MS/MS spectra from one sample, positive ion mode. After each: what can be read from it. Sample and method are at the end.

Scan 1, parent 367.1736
Dominant (> 50 %)	123.0418 [C5H8NaO2+] / 137.0575 [C6H10NaO2+] / 237.1099 [C11H18NaO4+] / 367.1724 [precursor]
Major (20–50 %)	121.0624 [C6H10NaO+] / 179.0680 [C8H12NaO3+] / 193.0838 [C9H14NaO3+] / 293.1356 [C14H22NaO5+]
Minor (5–20 %)	95.0856 [C7H11+] / 109.1013 [C8H13+] / 123.0808 [C8H11O+] / 137.0961 [C9H13O+] / 181.0833 [C8H14NaO3+] / 195.0989 [C9H16NaO3+] / 209.0787 [C9H14NaO4+] / 309.1317 / 309.1682 / 349.2746
Call: Ion C17H28NaO7+, likely [M+Na]+ of C17H28O7; structure open. (p = 0.82). Eluted at 576 s.

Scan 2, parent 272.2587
Dominant (> 50 %)	255.2321 [C16H31O2+] / 272.2582 [precursor]
Major (20–50 %)	95.0856 [C7H11+] / 109.1013 [C8H13+] / 111.0441 / 167.1064 / 237.1849 / 254.2478 [C16H32NO+] / 255.1225
Minor (5–20 %)	81.0701 [C6H9+] / 85.1013 [C6H13+] / 121.1012 [C9H13+] / 123.1168 [C9H15+] / 191.1064 / 191.1795 [C14H23+] / 195.1384 / 209.1174 / 237.1123
Call: Ion C16H34NO2+, likely [M+H]+ of C16H33NO2; structure open. (p = 0.79). Eluted at 563 s.
Candidates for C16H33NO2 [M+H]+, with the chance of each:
  Myristoyl Ethanolamide, CCCCCCCCCCCCCC(=O)NCCO 14%
  something else 86%

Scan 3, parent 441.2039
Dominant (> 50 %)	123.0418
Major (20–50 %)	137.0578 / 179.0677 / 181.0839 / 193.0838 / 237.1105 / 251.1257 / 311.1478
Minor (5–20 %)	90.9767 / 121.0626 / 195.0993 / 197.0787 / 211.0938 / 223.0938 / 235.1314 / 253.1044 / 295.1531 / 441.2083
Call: Reads as magnesium adduct ion (MgC17H34N2O8Na+). (p = 0.56). Eluted at 576 s.

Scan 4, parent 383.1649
Dominant (> 50 %)	121.0625 [C6H10NaO+] / 123.0416 [C5H8NaO2+] / 137.0574 [C6H10NaO2+]
Major (20–50 %)	135.0779 [C7H12NaO+] / 179.0683 [C8H12NaO3+] / 237.1090 [C11H18NaO4+] / 253.1049 [C11H18NaO5+] / 383.1616
Minor (5–20 %)	97.0649 [C6H9O+] / 123.0805 [C8H11O+] / 164.0804 / 181.0834 [C8H14NaO3+] / 193.0838 [C9H14NaO3+] / 195.0990 [C9H16NaO3+] / 209.0785 [C9H14NaO4+] / 211.0944 [C9H16NaO4+] / 295.1520 [C14H24NaO5+] / 315.1905
Call: Ion C17H28NaO8+, likely [M+Na]+ of C17H28O8; structure open. (p = 0.82). Eluted at 560 s.

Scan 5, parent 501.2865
Dominant (> 50 %)	147.0806 [C10H11O+]
Major (20–50 %)	111.0806 [C7H11O+] / 153.0911 [C9H13O2+] / 171.1016 [C9H15O3+]
Minor (5–20 %)	81.0701 [C6H9+] / 85.0650 [C5H9O+] / 91.0543 [C7H7+] / 93.0702 [C7H9+] / 107.0855 [C8H11+] / 109.0649 [C7H9O+] / 125.0963 [C8H13O+] / 127.0755 [C7H11O2+] / 129.0909 [C7H13O2+] / 133.1012 [C10H13+] / 165.0912 [C10H13O2+] / 189.1124 [C9H17O4+] / 335.1847 [C19H27O5+]
Trace (≤ 5 %)	149.0963 [C10H13O+]
Call: Tentatively CCCc1ccc(C2OC(C(O)CO)C3OC(c4ccc(CCOC)cc4)OC(CCC)C3O2)cc1 or a related isomer (C29H40O7, [M+H]+). (p = 0.51). Eluted at 582 s.
Candidates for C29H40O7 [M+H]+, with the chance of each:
  CCCc1ccc(C2OC(C(O)CO)C3OC(c4ccc(CCCO)cc4)OC(CCC)C3O2)cc1 (in silico) 9%
  CCCc1ccc(C2OC(C(O)CO)C3OC(c4ccc(CCOC)cc4)OC(CCC)C3O2)cc1 3%
  something else 88%

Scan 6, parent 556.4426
Dominant (> 50 %)	89.0599 [C4H9O2+] / 133.0859 [C6H13O3+]
Major (20–50 %)	177.1118 [C8H17O4+]
Minor (5–20 %)	85.1014 [C6H13+] / 87.0442 [C4H7O2+] / 111.1164 [C8H15+] / 257.2485 [C16H33O2+] / 301.2732 [C18H37O3+] / 360.1198 / 539.4152 [C28H59O9+]
Trace (≤ 5 %)	80.9480 / 97.0649 [C6H9O+] / 99.0442 [C5H7O2+] / 117.0904 [C6H13O2+] / 123.0420 / 190.0336 / 226.9516 / 400.9003
Call: Tentatively Octaethylene glycol monododecyl ether, CCCCCCCCCCCCOCCOCCOCCOCCOCCOCCOCCOCCO or a related isomer (C28H58O9, [M+NH4]+). Class: Organooxygen compounds. (p = 0.55). Eluted at 587 s.
Candidates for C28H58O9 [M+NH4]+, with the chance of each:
  Octaethylene glycol monododecyl ether, CCCCCCCCCCCCOCCOCCOCCOCCOCCOCCOCCOCCO 55%
  something else 45%

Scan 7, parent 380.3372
Dominant (> 50 %)	89.0599
Major (20–50 %)	133.0860 / 195.1228 [C8H19O5+] / 363.3111 [C20H43O5+]
Minor (5–20 %)	85.1013 [C6H13+] / 97.0649 [C6H9O+] / 99.0443 [C5H7O2+] / 107.0705 [C4H11O3+] / 107.9669 / 113.0598 [C6H9O2+] / 177.1122
Trace (≤ 5 %)	101.0599 [C5H9O2+] / 151.0964 [C6H15O4+]
Call: [M+NH4]+ of C20H42O5; probably 3,6,9,12-Tetraoxatetracosan-1-ol, CCCCCCCCCCCCOCCOCCOCCOCCO or a near isomer. (p = 0.81). Eluted at 591 s.
Candidates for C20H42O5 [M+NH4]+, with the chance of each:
  3,6,9,12-Tetraoxatetracosan-1-ol, CCCCCCCCCCCCOCCOCCOCCOCCO 81%
  2-[2-[2-[2-(3-methylundecoxy)ethoxy]ethoxy]ethoxy]ethanol, CCCCCCCCC(C)CCOCCOCCOCCOCCO 6%
  something else 13%

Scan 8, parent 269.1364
Dominant (> 50 %)	269.1360 [precursor]
Major (20–50 %)	123.0417 [C5H8NaO2+] / 181.0834 [C8H14NaO3+]
Minor (5–20 %)	95.0857 [C7H11+] / 97.0648 [C6H9O+] / 107.0855 [C8H11+] / 109.1011 [C8H13+] / 121.1012 [C9H13+] / 123.0804 [C8H11O+] / 123.1170 [C9H15+] / 137.0572 [C6H10NaO2+] / 137.0957 [C9H13O+] / 165.0906 [C10H13O2+] / 167.1058 [C10H15O2+] / 195.0993 [C9H16NaO3+] / 211.0939 [C9H16NaO4+] / 237.1102 [C11H18NaO4+] / 251.2007
Call: Ion C12H22NaO5+, likely [M+Na]+ of C12H22O5; structure open. (p = 0.84). Eluted at 555 s.

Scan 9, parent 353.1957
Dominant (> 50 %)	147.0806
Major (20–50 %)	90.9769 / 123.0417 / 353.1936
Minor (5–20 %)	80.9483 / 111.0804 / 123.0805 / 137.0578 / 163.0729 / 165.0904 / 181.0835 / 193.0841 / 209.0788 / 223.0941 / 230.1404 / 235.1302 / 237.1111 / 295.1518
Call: Fragments with one fitting formula: 123.0805 C8H11O+. Eluted at 566 s.

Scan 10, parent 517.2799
Dominant (> 50 %)	147.0806 [C10H11O+]
Major (20–50 %)	111.0805 [C7H11O+]
Minor (5–20 %)	153.0912 [C9H13O2+] / 165.0910 [C10H13O2+] / 171.1015 [C9H15O3+] / 335.1854 [C19H27O5+]
Trace (≤ 5 %)	85.0650 [C5H9O+] / 109.0649 [C7H9O+]
Call: Ion C29H41O8+, likely [M+H]+ of C29H40O8; structure open. (p = 0.87). Eluted at 576 s.

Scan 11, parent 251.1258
Dominant (> 50 %)	193.0836 [C9H14NaO3+] / 251.1253 [precursor]
Minor (5–20 %)	153.0550 [C8H9O3+]
Trace (≤ 5 %)	123.0803 [C8H11O+]
Call: Ion C12H20NaO4+, likely [M+Na]+ of C12H20O4; structure open. (p = 0.72). Eluted at 568 s.

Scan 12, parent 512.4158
Dominant (> 50 %)	89.0598 [C4H9O2+] / 133.0861 [C6H13O3+]
Minor (5–20 %)	83.0856 [C6H11+] / 85.1013 [C6H13+] / 97.0647 [C6H9O+] / 117.0911 [C6H13O2+] / 123.0417 / 123.0798 [C8H11O+] / 177.1122 [C8H17O4+] / 257.2483 [C16H33O2+] / 301.2750 / 327.2007 [C14H31O8+] / 495.3909 [C26H55O8+]
Trace (≤ 5 %)	138.8207 / 169.1958 [C12H25+] / 324.1480 / 397.0686
Call: Tentatively Dodecylheptaglycol, CCCCCCCCCCCCOCCOCCOCCOCCOCCOCCOCCO or a related isomer (C26H54O8, [M+NH4]+). (p = 0.69). Eluted at 588 s.
Candidates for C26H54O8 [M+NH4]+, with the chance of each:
  Dodecylheptaglycol, CCCCCCCCCCCCOCCOCCOCCOCCOCCOCCOCCO 69%
  something else 31%

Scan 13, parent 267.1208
Dominant (> 50 %)	267.1205 [precursor]
Major (20–50 %)	209.0787 [C9H14NaO4+]
Minor (5–20 %)	95.0855 [C7H11+] / 109.0651 [C7H9O+] / 109.1011 [C8H13+] / 121.1013 [C9H13+] / 123.0416 [C5H8NaO2+] / 123.0807 [C8H11O+] / 137.0577 [C6H10NaO2+] / 169.0475 [C6H10NaO4+] / 169.0863 [C9H13O3+] / 179.0679 [C8H12NaO3+] / 179.1048 [C9H16NaO2+] / 193.0835 [C9H14NaO3+] / 209.1179 [C12H17O3+]
Trace (≤ 5 %)	113.0595 [C6H9O2+] / 123.1167 [C9H15+] / 191.0678 [C9H12NaO3+]
Call: Ion C12H20NaO5+, likely [M+Na]+ of C12H20O5; structure open. (p = 0.83). Eluted at 579 s.

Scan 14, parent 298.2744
Dominant (> 50 %)	281.2477 [C18H33O2+] / 298.2742 [precursor]
Major (20–50 %)	81.0701 [C6H9+] / 95.0857 [C7H11+]
Minor (5–20 %)	83.0857 [C6H11+] / 91.8654 / 97.1013 [C7H13+] / 109.1013 [C8H13+] / 109.8943 / 113.0604 [C6H9O2+] / 115.1179 / 121.1013 [C9H13+] / 135.1167 [C10H15+] / 186.2214 [C12H28N+] / 235.1331 / 270.9033 / 280.2348 / 280.2635 [C18H34NO+]
Call: A weak lead: NAE 16:1, C18H35NO2, [M+H]+. (p = 0.64). Eluted at 573 s.

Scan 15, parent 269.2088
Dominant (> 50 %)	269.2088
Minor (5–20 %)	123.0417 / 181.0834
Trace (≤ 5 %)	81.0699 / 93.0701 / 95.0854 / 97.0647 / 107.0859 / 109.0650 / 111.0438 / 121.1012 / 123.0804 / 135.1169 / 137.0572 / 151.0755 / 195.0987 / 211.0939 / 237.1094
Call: Not annotated. Eluted at 552 s.

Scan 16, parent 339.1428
Dominant (> 50 %)	123.0416 [C5H8NaO2+] / 137.0573 [C6H10NaO2+] / 209.0785 [C9H14NaO4+] / 339.1410 [precursor]
Major (20–50 %)	121.0623 [C6H10NaO+]
Minor (5–20 %)	95.0855 [C7H11+] / 109.1013 [C8H13+] / 123.0800 [C8H11O+] / 123.1166 [C9H15+] / 125.0208 [C4H6NaO3+] / 177.0881 [C9H14NaO2+] / 179.0676 [C8H12NaO3+] / 181.0850 [C10H13O3+] / 193.0831 [C9H14NaO3+] / 195.1000 [C9H16NaO3+] / 235.1311 [C12H20NaO3+] / 251.1269 [C14H19O4+] / 265.1035 [C12H18NaO5+]
Call: Ion C15H24NaO7+, likely [M+Na]+ of C15H24O7; structure open. (p = 0.88). Eluted at 563 s.

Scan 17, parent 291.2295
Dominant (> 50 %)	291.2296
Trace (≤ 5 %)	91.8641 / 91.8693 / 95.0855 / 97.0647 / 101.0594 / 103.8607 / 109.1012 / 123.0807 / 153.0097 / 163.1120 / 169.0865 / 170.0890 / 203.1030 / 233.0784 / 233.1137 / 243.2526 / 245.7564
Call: Ion formula C17H32NaO2+; adduct and structure open. Another ion of the same compound would help confirm this. Eluted at 575 s.

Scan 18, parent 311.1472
Dominant (> 50 %)	123.0416 [C5H8NaO2+] / 237.1099 [C11H18NaO4+] / 311.1463 [precursor]
Major (20–50 %)	137.0575 [C6H10NaO2+] / 181.0834 [C8H14NaO3+]
Minor (5–20 %)	95.0855 [C7H11+] / 109.1012 [C8H13+] / 121.0624 [C6H10NaO+] / 123.0804 [C8H11O+] / 125.0209 [C4H6NaO3+] / 179.0675 [C8H12NaO3+] / 193.0836 [C9H14NaO3+] / 195.0990 [C9H16NaO3+] / 197.0784 [C8H14NaO4+] / 251.1248 [C12H20NaO4+] / 253.1052 [C11H18NaO5+] / 253.1416 [C12H22NaO4+] / 270.2432
Call: Ion C14H24NaO6+, likely [M+Na]+ of C14H24O6; structure open. (p = 0.86). Eluted at 551 s.

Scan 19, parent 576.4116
Dominant (> 50 %)	89.0598 [C4H9O2+] / 133.0860 [C6H13O3+] / 277.2159 [C18H29O2+]
Major (20–50 %)	121.0648 [C8H9O+] / 147.0804 [C10H11O+] / 165.0904 [C10H13O2+] / 233.1902 [C16H25O+] / 447.2579 [C22H39O9+] / 559.3838 [C30H55O9+]
Minor (5–20 %)	87.0442 [C4H7O2+] / 93.0706 [C7H9+] / 97.0647 [C6H9O+] / 99.0442 [C5H7O2+] / 113.0598 [C6H9O2+] / 131.0700 [C6H11O3+] / 177.1117 [C8H17O4+] / 372.1663 / 576.4108 [precursor]
Call: Tentatively Anapoe-X-114, CC(C)(C)CC(C)(C)c1ccc(OCCOCCOCCOCCOCCOCCOCCOCCO)cc1 (C30H54O9, [M+NH4]+). (p = 0.51). Eluted at 560 s.
Candidates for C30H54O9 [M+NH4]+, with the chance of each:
  Anapoe-X-114, CC(C)(C)CC(C)(C)c1ccc(OCCOCCOCCOCCOCCOCCOCCOCCO)cc1 51%
  CCCCCCCCc1ccc(OCCOCCOCCOCCOCCOCCOCCOCCO)cc1 11%
  something else 38%

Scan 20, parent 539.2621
Dominant (> 50 %)	539.2617 [precursor]
Major (20–50 %)	147.0806 [C10H11O+] / 375.1781 [C19H28NaO6+]
Minor (5–20 %)	111.0806 [C7H11O+] / 153.0912 [C9H13O2+] / 211.0942 [C9H16NaO4+]
Trace (≤ 5 %)	81.0702 [C6H9+] / 109.0648 [C7H9O+] / 113.0209 [C3H6NaO3+] / 123.0417 [C5H8NaO2+] / 165.0912 [C10H13O2+] / 171.1022 [C9H15O3+]
Call: Ion C29H40NaO8+, likely [M+Na]+ of C29H40O8; structure open. (p = 0.82). Eluted at 576 s.

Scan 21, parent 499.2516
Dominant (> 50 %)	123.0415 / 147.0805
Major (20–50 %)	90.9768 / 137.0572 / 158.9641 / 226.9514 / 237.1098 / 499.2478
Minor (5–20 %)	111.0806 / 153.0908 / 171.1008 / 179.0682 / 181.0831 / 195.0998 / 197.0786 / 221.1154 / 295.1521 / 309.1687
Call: Fragments with one fitting formula: 111.0806 C7H11O+. Eluted at 550 s.

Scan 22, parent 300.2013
Dominant (> 50 %)	300.1994 [precursor]
Major (20–50 %)	89.0598 / 254.1937 [C15H28NS+]
Minor (5–20 %)	101.0057 [C4H5OS+] / 119.0162 [C4H7O2S+] / 133.0859 / 182.1901 [C12H24N+] / 283.1772
Trace (≤ 5 %)	95.0856 [C7H11+] / 97.0649 [C6H9O+] / 100.0216 [C4H6NS+] / 109.1012 [C8H13+] / 121.1010 [C9H13+] / 123.0806 [C8H11O+] / 137.0955 [C9H13O+] / 177.1120 / 237.1499 / 265.2169
Call: Best ion formula, uncertain: C16H30NO2S+. (p = 0.69). Eluted at 562 s.

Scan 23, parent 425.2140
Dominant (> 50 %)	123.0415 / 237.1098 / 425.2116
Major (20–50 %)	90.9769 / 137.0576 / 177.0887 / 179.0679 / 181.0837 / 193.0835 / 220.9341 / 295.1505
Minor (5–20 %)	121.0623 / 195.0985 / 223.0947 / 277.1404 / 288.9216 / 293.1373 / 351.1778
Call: Candidate ion formulas, none certain: C20H34NaO8+, score 0.19. Eluted at 560 s.

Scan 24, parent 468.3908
Dominant (> 50 %)	89.0598
Major (20–50 %)	133.0859 / 451.3625 [C24H51O7+]
Minor (5–20 %)	85.1013 [C6H13+] / 177.1120 / 257.2475 [C16H33O2+] / 283.1749 [C12H27O7+]
Trace (≤ 5 %)	97.1014 [C7H13+]
Call: Ion C24H54NO7+, likely [M+NH4]+ of C24H50O7; structure open. Class: Organooxygen compounds. (p = 0.81). Eluted at 588 s.
Candidates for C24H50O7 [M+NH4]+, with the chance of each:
  Hexaethylene glycol monododecyl ether, CCCCCCCCCCCCOCCOCCOCCOCCOCCOCCO 38%
  CCCCCCCCCCC(C)OCCOCCOCCOCCOCCOCCO (in silico) 5%
  something else 57%

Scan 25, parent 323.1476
Dominant (> 50 %)	323.1467 [precursor]
Major (20–50 %)	265.1047 [C12H18NaO5+]
Minor (5–20 %)	123.0415 [C5H8NaO2+] / 193.0836 [C9H14NaO3+] / 209.0784 [C9H14NaO4+] / 235.1303 [C12H20NaO3+]
Trace (≤ 5 %)	121.1012 [C9H13+] / 123.0807 [C8H11O+] / 137.0574 [C6H10NaO2+] / 175.1093 [C10H16NaO+] / 177.0887 [C9H14NaO2+] / 179.0683 [C8H12NaO3+] / 219.0991 [C11H16NaO3+] / 223.0932 [C10H16NaO4+] / 237.1100 [C11H18NaO4+] / 249.1105 [C12H18NaO4+] / 263.1260 [C13H20NaO4+] / 277.1410 [C14H22NaO4+]
Call: Ion C15H24NaO6+, likely [M+Na]+ of C15H24O6; structure open. (p = 0.87). Eluted at 553 s.

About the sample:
Source: Escherichia coli
Acquired on: Q Exactive
Preparation in this study: Extracts of bacterial cultures analysed by LC-MS/MS on a Q Exactive for feature-based molecular networking.
Strain: Nissle
Data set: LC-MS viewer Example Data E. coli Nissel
